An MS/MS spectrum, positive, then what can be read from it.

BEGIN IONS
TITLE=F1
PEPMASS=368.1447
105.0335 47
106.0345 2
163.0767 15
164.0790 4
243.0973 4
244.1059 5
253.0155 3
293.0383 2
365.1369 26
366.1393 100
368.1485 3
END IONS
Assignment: Tentative composition C16H22N3O7+. The call may need more than this one scan. Some main peaks are unassigned, so the spectrum may be mixed. tR 6.9 min.

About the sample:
Organism: Homo sapiens
Mass spectrometer: maXis
Preparation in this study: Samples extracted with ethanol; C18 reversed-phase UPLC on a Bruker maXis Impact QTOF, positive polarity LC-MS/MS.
Sample metadata: method: C18 RP-UPLC maXis Impact positive mode; material: skin swab; clinical group: healthy late preterm infant
